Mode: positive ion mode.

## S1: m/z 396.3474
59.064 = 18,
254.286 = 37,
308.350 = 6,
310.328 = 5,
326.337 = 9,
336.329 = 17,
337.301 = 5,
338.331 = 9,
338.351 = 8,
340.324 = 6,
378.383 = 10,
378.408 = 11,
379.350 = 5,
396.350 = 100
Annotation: Best ion formula, uncertain: C24H46NO3+. It comes off at 305 s.

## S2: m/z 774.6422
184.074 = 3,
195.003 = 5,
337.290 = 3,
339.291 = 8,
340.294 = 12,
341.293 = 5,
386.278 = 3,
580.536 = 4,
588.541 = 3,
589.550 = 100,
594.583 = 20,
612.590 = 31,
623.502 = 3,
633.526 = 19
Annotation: Precursor loses C6H10O5 to 612.590, C6H12O6 to 594.583. It comes off at 377 s.

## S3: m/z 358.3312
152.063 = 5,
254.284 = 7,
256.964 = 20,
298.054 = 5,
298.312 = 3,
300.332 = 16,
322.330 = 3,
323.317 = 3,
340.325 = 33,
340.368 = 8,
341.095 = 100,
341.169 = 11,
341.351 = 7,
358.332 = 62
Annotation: Best ion formula, uncertain: C21H44NO3+. This ion alone may not settle the call. Much of the strong signal is not assigned to this ion. It comes off at 297 s.

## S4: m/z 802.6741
184.073 = 2,
266.284 = 2,
284.293 = 3,
577.529 = 6,
578.524 = 26,
603.535 = 2,
604.607 = 4,
617.576 = 3,
622.611 = 70 (C40H80NO3+),
640.625 = 100 (C40H82NO4+),
661.566 = 2,
744.581 = 3,
784.655 = 3,
802.674 = 92 (precursor)
Annotation: Likely the lipid HexCer 40:0;O3 (C46H91NO9, [M+H]+). It comes off at 410 s.

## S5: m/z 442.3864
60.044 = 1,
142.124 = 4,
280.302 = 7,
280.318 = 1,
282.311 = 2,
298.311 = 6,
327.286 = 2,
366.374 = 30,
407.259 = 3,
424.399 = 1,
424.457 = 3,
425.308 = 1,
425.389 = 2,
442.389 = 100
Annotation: Formula candidates: C26H52NO4+ 0.24. It comes off at 358 s.

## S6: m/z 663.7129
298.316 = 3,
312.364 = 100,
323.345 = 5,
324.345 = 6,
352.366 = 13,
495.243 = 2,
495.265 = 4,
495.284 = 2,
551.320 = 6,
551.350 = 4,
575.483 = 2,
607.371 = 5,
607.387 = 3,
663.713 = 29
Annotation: Formula candidates: C44H91N2O+ 0.16. It comes off at 324 s.

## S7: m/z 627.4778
149.075 = 4,
203.180 = 5 (C15H23+),
267.272 = 3,
269.224 = 3,
339.290 = 3,
341.306 = 59 (C21H41O3+),
378.371 = 3,
395.321 = 4,
420.386 = 12 (C27H50NO2+),
497.413 = 100,
609.462 = 40 (C35H65N2O4S+),
627.471 = 26 (precursor)
Annotation: Best ion formula, uncertain: C35H67N2O5S+. It comes off at 349 s.
Chance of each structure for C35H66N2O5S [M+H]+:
CCCCCCCCC=CCCCCCCCCCCCCCC(=O)SCCNC(=O)CCNC(=O)C(O)C(C)(C)CO (in silico), p=0.18
not listed, p=0.82

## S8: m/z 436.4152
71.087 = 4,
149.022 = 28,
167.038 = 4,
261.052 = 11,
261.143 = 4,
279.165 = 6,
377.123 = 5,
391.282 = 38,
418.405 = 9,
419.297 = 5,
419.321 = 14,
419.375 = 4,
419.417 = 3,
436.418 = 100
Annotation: Precursor loses H2O to 418.405. Low-mass fragments fit 71.087 C5H11+. It comes off at 326 s.

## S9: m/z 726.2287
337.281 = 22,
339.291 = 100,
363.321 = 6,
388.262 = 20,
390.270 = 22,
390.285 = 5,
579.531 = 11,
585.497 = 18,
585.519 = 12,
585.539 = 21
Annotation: Formula candidates: C29H46NO16P2+ 0.10. It comes off at 435 s.

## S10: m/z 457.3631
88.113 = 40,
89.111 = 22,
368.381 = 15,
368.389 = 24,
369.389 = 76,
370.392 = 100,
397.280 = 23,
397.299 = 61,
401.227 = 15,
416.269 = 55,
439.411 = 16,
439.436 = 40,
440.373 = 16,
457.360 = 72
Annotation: Best ion formula, uncertain: C30H49O3+. A better scan would help confirm this. It comes off at 313 s.

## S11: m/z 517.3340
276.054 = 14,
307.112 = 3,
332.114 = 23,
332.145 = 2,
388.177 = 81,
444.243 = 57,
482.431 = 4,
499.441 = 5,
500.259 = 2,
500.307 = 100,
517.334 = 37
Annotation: Precursor loses NH3 to 500.307. Formula candidates: C26H49N2O6S+ 0.10. It comes off at 336 s.

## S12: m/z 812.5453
337.276 = 29 (C21H37O3+),
339.290 = 10 (C21H39O3+),
340.360 = 7 (C22H46NO+),
340.393 = 30 (C23H50N+),
359.254 = 4,
361.273 = 23 (C23H37O3+),
623.495 = 9,
627.518 = 7 (C37H71O7+),
627.550 = 11 (C38H76O4P+),
777.488 = 10,
794.541 = 4,
794.709 = 4,
795.499 = 6,
812.542 = 100 (precursor)
Annotation: Best ion formula, uncertain: C44H79NO10P+. It comes off at 288 s.

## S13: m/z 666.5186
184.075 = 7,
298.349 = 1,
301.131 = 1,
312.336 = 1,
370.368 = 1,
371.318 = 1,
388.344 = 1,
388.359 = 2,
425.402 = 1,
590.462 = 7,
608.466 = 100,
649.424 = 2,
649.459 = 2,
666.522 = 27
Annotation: Formula candidates: C34H73N3O7P+ 0.22. It comes off at 311 s.

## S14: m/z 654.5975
299.289 = 3,
325.281 = 3,
327.282 = 5,
339.289 = 31 (C21H39O3+),
341.307 = 10 (C21H41O3+),
353.301 = 11,
355.321 = 30 (C22H43O3+),
596.604 = 6,
596.624 = 3,
619.567 = 100 (C40H75O4+),
636.634 = 12,
636.665 = 4,
636.698 = 4,
637.584 = 3
Annotation: Likely formula C40H76O5 ([M+NH4]+, ion C40H80NO5+). A better scan would help confirm this. It comes off at 522 s.

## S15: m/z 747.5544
184.070 = 6,
185.078 = 3,
265.250 = 4,
310.278 = 14,
311.244 = 4,
311.274 = 10 (C23H35+),
339.288 = 89 (C21H39O3+),
340.292 = 100,
362.259 = 3,
385.284 = 3,
386.280 = 11,
408.259 = 10,
409.252 = 7,
562.517 = 16
Annotation: Best ion formula, uncertain: C41H80O9P+. It comes off at 364 s.

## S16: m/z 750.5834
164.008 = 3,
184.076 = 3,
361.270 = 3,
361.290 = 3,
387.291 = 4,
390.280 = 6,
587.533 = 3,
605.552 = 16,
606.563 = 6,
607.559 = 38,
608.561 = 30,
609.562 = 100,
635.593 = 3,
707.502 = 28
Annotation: Precursor loses C2H8NO4P to 609.562. Formula candidates: C42H81NNaO8+ 0.16. It comes off at 446 s.

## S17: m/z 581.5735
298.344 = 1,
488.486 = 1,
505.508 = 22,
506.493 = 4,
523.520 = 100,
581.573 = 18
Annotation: Formula candidates: C40H73N2+ 0.08. It comes off at 311 s.

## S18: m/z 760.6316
86.098 = 2,
125.000 = 5 (C2H6O4P+),
184.073 = 100,
185.076 = 44,
186.078 = 20,
313.274 = 2,
339.290 = 4,
563.540 = 7,
581.547 = 5,
758.147 = 7
Annotation: Best ion formula, uncertain: C42H87N3O6P+. This ion alone may not settle the call. It comes off at 376 s.

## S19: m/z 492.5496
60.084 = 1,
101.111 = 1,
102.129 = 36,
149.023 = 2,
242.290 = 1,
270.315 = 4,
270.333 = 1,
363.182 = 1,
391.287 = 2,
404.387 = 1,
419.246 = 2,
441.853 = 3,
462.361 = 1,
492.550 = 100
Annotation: Formula candidates: C34H70N+ 0.65. Assuming C34H70N+: fragment formulas: 270.315 C18H40N+, 102.129 C6H16N+. It comes off at 524 s.

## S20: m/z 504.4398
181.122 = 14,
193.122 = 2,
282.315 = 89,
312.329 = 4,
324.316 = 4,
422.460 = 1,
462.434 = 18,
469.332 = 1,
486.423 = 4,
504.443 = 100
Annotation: Formula candidates: C32H58NO3+ 0.81. Assuming C32H58NO3+: main product ions: 462.434 C30H56NO2+, 282.315 C19H40N+, 181.122 C11H17O2+. It comes off at 387 s.

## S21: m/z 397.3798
59.062 = 21,
60.067 = 2,
60.084 = 1,
83.087 = 1,
97.100 = 1,
111.119 = 1,
135.116 = 2,
285.168 = 2,
303.309 = 4,
321.316 = 9 (C22H41O+),
338.341 = 100 (C22H44NO+),
339.350 = 4,
380.347 = 2
Annotation: Best ion formula, uncertain: C24H49N2O2+. This ion alone may not settle the call. It comes off at 274 s.

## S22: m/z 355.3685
57.073 = 7,
69.073 = 10,
83.088 = 12,
95.087 = 8,
97.102 = 12 (C7H13+),
111.118 = 7 (C8H15+),
121.102 = 10 (C9H13+),
135.118 = 14 (C10H15+),
149.133 = 12 (C11H17+),
163.149 = 8 (C12H19+),
303.306 = 45,
321.316 = 67,
338.342 = 100 (C22H44NO+),
355.369 = 11 (precursor)
Annotation: Best ion formula, uncertain: C22H47N2O+. It comes off at 270 s.

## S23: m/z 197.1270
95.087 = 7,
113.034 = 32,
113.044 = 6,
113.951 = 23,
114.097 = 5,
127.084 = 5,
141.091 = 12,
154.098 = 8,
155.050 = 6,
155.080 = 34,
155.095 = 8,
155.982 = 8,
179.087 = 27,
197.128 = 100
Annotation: Precursor loses C3H6 to 155.080. Low-mass fragments fit 113.034 C4H5N2O2+. It comes off at 317 s.

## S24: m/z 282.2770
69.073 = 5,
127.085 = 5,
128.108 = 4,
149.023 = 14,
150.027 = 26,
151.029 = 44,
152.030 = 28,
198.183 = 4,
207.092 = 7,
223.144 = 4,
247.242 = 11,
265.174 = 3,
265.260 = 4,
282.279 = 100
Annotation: Precursor loses H2O + NH3 to 247.242. It comes off at 271 s.

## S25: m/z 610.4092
88.040 = 1,
106.050 = 2,
155.013 = 3,
284.330 = 38 (C19H42N+),
285.332 = 10,
355.068 = 2,
425.398 = 62 (C27H53O3+),
438.396 = 5 (C27H52NO3+),
505.363 = 15 (C27H54O6P+),
592.397 = 20 (C30H59NO8P+),
592.497 = 1,
593.441 = 2,
593.471 = 3,
610.407 = 100 (precursor)
Annotation: Likely the lipid LPS 24:0 (C30H60NO9P, [M+H]+). It comes off at 257 s.

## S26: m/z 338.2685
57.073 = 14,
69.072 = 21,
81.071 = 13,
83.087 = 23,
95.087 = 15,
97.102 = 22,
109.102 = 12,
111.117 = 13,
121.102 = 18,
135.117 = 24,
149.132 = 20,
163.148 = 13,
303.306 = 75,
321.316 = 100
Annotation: The ion is C20H36NO3+. It comes off at 274 s.

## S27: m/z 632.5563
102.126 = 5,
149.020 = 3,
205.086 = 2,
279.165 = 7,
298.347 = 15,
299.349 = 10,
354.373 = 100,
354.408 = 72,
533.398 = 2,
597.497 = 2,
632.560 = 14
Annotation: Low-mass fragments fit 102.126 C6H16N+. Formula candidates: C40H74NO4+ 0.20. It comes off at 344 s.

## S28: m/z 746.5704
184.074 = 26,
282.277 = 14 (C18H36NO+),
311.258 = 44 (C19H35O3+),
312.362 = 56 (C21H46N+),
313.275 = 76 (C19H37O3+),
313.364 = 15,
339.287 = 16 (C21H39O3+),
356.392 = 28 (C23H50NO+),
549.485 = 100 (C35H65O4+),
567.475 = 22,
567.509 = 14,
584.560 = 33 (C36H74NO4+),
728.540 = 18,
728.568 = 27
Annotation: Best ion formula, uncertain: C41H81NO8P+. It comes off at 324 s.

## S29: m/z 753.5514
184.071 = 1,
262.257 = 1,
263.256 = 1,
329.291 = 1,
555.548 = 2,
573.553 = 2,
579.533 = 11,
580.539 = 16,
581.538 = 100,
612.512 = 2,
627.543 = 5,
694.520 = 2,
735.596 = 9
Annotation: Best ion formula, uncertain: C40H80O10P+. It comes off at 382 s.

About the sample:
Species: Mus musculus
This injection: time: 24 weeks of age; material: dorsal root ganglia; treatment: control diet; strain: C57BL/6
Data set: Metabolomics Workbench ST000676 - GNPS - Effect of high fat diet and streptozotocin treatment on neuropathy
